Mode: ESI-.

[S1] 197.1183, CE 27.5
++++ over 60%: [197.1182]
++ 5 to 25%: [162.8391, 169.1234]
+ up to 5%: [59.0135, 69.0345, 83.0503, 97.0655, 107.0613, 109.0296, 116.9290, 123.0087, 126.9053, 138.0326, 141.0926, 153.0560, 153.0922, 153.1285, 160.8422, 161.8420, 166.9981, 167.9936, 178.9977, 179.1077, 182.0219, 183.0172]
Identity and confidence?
Composition C11H17O3-; not identified further.

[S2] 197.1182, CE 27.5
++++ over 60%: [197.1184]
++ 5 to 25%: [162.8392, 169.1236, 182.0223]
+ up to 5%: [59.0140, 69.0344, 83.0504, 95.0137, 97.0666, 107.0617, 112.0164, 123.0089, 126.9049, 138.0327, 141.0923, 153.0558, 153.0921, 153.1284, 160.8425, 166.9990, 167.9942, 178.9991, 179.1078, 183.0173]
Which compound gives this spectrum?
Composition C11H17O3-; not identified further.

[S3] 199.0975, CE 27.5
++++ over 60%: [199.0975 [C10H15O4- precursor]]
+++ 25 to 60%: [162.8391, 164.8361, 171.1026 [C9H15O3- loss of CO]]
++ 5 to 25%: [58.0059, 59.0138 [C2H3O2-], 69.0344 [C4H5O-], 73.0294 [C3H5O2-], 125.0605 [C7H9O2- loss of C3H6O2], 125.0973 [C8H13O- loss of C2H2O3], 127.1126 [C8H15O- loss of C2O3], 127.9314, 137.0973 [C9H13O- loss of CH2O3], 153.0923 [C9H13O2- loss of CH2O2], 154.9550, 155.1078 [C9H15O2- loss of CO2], 163.8395, 181.0874 [C10H13O3- loss of H2O]]
+ up to 5%: [71.0137 [C3H3O2-], 84.0216, 99.0087 [C4H3O3-], 111.0087 [C5H3O3- loss of C5H12O], 123.0819 [C8H11O- loss of C2H4O3], 127.0036 [C5H3O4- loss of C5H12], 141.0918 [C8H13O2- loss of C2H2O2], 143.1076 [C8H15O2- loss of C2O2], 151.0765 [C9H11O2- loss of CH4O2], 161.8426]
Best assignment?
Composition C10H15O4-; not identified further.

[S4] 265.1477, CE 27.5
++++ over 60%: [96.9601 [HO4S-], 265.1477 [C12H25O4S- precursor]]
+ up to 5%: [79.9576]
Identity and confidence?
Likely Dodecyl sulfate, CCCCCCCCCCCCOS(=O)(=O)O or a close isomer (C12H26O4S, [M-H]-). Likely class: Organic sulfuric acids and derivatives.
Ranked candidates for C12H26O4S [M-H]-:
- Dodecyl sulfate, CCCCCCCCCCCCOS(=O)(=O)O, p=71%
- none of these, p=29%

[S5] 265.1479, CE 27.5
++++ over 60%: [96.9601 [HO4S-], 265.1478 [C12H25O4S- precursor]]
+ up to 5%: [79.9572]
Which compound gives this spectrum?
Likely Dodecyl sulfate, CCCCCCCCCCCCOS(=O)(=O)O or a close isomer (C12H26O4S, [M-H]-).
Ranked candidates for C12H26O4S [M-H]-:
- Dodecyl sulfate, CCCCCCCCCCCCOS(=O)(=O)O, p=71%
- none of these, p=29%

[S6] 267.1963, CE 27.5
++++ over 60%: [267.1965 [C16H27O3- precursor]]
++ 5 to 25%: [195.1389 [C12H19O2- loss of C4H8O], 249.1858 [C16H25O2- loss of H2O]]
+ up to 5%: [59.0137 [C2H3O2-], 70.0334, 85.0658 [C5H9O-], 96.9600, 143.0713 [C7H11O3-], 171.1026 [C9H15O3- loss of C7H12], 178.7882, 179.1456, 191.9132, 202.0148, 209.0459, 251.0588]
Which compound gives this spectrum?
A weak lead: FA 16:2;O, C16H28O3, [M-H]-.

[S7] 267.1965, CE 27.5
++++ over 60%: [267.1963 [C16H27O3- precursor]]
+++ 25 to 60%: [167.1076 [C10H15O2-], 249.1859 [C16H25O2- loss of H2O]]
++ 5 to 25%: [59.0137 [C2H3O2-], 129.0558 [C6H9O3-]]
+ up to 5%: [77.0507, 81.1088, 93.9478, 121.0286, 149.0974 [C10H13O-], 168.1111, 231.1749 [C16H23O- loss of 2 H2O]]
What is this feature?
A weak lead: FA 16:2;O, C16H28O3, [M-H]-.

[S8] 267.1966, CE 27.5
++++ over 60%: [267.1964 [C16H27O3- precursor]]
+++ 25 to 60%: [143.0714 [C7H11O3-], 249.1858 [C16H25O2- loss of H2O]]
++ 5 to 25%: [97.0659 [C6H9O-], 113.0972 [C7H13O-]]
+ up to 5%: [57.0344 [C3H5O-], 59.0137 [C2H3O2-], 93.9810, 95.0504 [C6H7O-], 99.0816, 121.0295, 125.0608 [C7H9O2-], 127.0763, 143.1340, 149.9985, 151.1124 [C10H15O-], 157.0865, 205.1971, 223.1722, 223.2065 [C15H27O- loss of CO2], 250.1890]
Best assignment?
A weak lead: FA 16:2;O, C16H28O3, [M-H]-.

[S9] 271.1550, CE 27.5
++++ over 60%: [271.1547 [C14H23O5- precursor]]
++ 5 to 25%: [59.0138 [C2H3O2-], 71.0138 [C3H3O2-], 71.0501 [C4H7O-], 111.0451 [C6H7O2-], 111.0816 [C7H11O-], 130.0874, 139.0766 [C8H11O2-], 155.0714 [C8H11O3-], 185.1657, 253.1446 [C14H21O4- loss of H2O]]
+ up to 5%: [57.0345 [C3H5O-], 69.0345 [C4H5O-], 83.0503 [C5H7O-], 85.0294 [C4H5O2-], 87.0451 [C4H7O2-], 93.0343 [C6H5O-], 97.0657 [C6H9O-], 99.0818 [C6H11O-], 108.0219 [C6H4O2-•], 109.0659 [C7H9O-], 115.0400 [C5H7O3-], 121.0661 [C8H9O-], 123.0450 [C7H7O2-], 127.0764 [C7H11O2-], 173.0816 [C8H13O4- loss of C6H10O], 209.1180 [C12H17O3- loss of C2H6O2], 235.1339 [C14H19O3- loss of 2 H2O]]
Identity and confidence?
A weak lead: FA 14:2;O3, C14H24O5, [M-H]-.

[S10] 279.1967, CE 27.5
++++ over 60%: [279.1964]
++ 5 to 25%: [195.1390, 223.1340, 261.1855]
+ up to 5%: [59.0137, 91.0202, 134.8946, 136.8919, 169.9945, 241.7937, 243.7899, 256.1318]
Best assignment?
Mass differences fit H2O to 261.1855, C4H8 to 223.1340. Candidate ion formulas, none certain: C17H27O3-, score 0.95. The first would be C17H28O3 as [M-H]-. If C17H27O3-: fragment formulas: 261.1855 C17H25O2-, 223.1340 C13H19O3-, 195.1390 C12H19O2-, 59.0137 C2H3O2-.

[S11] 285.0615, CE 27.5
++++ over 60%: [108.0217 [C6H4O2-•], 152.0115 [C7H4O4-•], 285.0614 [C12H13O8- precursor]]
+++ 25 to 60%: [153.0193 [C7H5O4-]]
++ 5 to 25%: [105.0193 [C3H5O4-], 109.0298 [C6H5O2-]]
+ up to 5%: [61.9883, 104.0356, 123.0453, 151.0402, 154.0228, 163.0398]
Identity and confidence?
Tentatively O=C(O)c1cc(OC2OCC(O)C(O)C2O)ccc1O or a related isomer (C12H14O8, [M-H]-). Likely class: Organooxygen compounds.
Ranked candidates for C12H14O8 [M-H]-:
- O=C(O)c1cc(OC2OCC(O)C(O)C2O)ccc1O, p=41%
- 2,3-dihydroxybenzoic acid, O=C(O)c1cccc(OC2OCC(O)C(O)C2O)c1O, p=4%
- none of these, p=55%

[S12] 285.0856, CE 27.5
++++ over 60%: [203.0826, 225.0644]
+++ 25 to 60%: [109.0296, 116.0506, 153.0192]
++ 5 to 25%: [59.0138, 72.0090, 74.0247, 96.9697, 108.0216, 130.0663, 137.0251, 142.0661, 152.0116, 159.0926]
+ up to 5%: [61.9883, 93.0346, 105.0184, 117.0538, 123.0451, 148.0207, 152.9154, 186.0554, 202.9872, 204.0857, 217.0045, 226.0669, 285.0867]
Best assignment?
Mass differences fit C2H4O2 to 225.0644. Fragments with one fitting formula: 159.0926 C10H11N2-, 153.0192 C7H5O4-, 142.0661 C10H8N-, 130.0663 C9H8N-, 116.0506 C8H6N-, 109.0296 C6H5O2-, 74.0247 C2H4NO2-, 72.0090 C2H2NO2-, 59.0138 C2H3O2-.

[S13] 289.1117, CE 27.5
++++ over 60%: [96.9601 [HO4S-], 289.1117 [C13H21O5S- precursor]]
++ 5 to 25%: [79.9573]
+ up to 5%: [85.0296, 98.9559, 185.1181]
What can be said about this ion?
Likely formula C13H22O5S ([M-H]-, ion C13H21O5S-).

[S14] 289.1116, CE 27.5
++++ over 60%: [96.9601 [HO4S-]]
++ 5 to 25%: [289.1115 [C13H21O5S- precursor]]
+ up to 5%: [79.9572]
Best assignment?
Likely formula C13H22O5S ([M-H]-, ion C13H21O5S-).

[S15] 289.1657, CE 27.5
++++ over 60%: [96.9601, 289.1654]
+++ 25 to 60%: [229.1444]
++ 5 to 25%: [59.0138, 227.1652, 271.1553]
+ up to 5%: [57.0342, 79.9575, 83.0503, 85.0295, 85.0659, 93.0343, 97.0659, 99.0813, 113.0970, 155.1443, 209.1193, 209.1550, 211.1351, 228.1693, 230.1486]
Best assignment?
Composition C14H25O6-; not identified further.

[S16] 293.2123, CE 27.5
++++ over 60%: [96.9601, 221.1546 [C14H21O2- loss of C4H8O], 275.2017 [C18H27O2- loss of H2O], 293.2117 [C18H29O3- precursor]]
+++ 25 to 60%: [171.1025 [C9H15O3-], 220.1470 [C14H20O2-•], 236.1055]
++ 5 to 25%: [59.0137 [C2H3O2-], 61.9882, 71.0137 [C3H3O2-], 96.0216 [C5H4O2-•], 121.1023 [C9H13-], 124.0163 [C6H4O3-•], 152.0115, 192.1154, 193.1596 [C13H21O-], 195.1394 [C12H19O2- loss of C6H10O], 231.2108, 235.1696, 265.1806 [C16H25O3- loss of C2H4], 276.2029]
+ up to 5%: [82.0173, 123.0086, 136.0896, 165.9998, 166.0277, 233.9788, 291.0268]
Identity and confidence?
Composition C18H29O3-; not identified further.

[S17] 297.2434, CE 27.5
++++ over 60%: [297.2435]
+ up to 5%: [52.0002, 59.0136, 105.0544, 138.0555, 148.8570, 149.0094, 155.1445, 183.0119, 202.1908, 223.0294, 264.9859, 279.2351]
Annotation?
Composition C18H33O3-; not identified further.

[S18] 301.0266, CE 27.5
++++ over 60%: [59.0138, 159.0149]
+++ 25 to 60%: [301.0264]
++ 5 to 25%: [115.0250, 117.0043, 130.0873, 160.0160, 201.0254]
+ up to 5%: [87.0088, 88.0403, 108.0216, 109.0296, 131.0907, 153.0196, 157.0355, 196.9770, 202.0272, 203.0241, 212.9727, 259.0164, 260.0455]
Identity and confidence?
Fragments with one fitting formula: 59.0138 C2H3O2-. Candidate ion formulas, none certain: C7H14N2O7PS-, score 0.18.

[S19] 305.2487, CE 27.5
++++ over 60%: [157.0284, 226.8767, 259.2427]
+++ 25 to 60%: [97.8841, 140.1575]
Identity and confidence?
Composition C20H33O2-; not identified further.

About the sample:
Study organism: Rostellularia procumbens
Instrument: Q Exactive
Study: Reference metabolome of Rostellularia procumbens, several tissues, redundant spectra removed
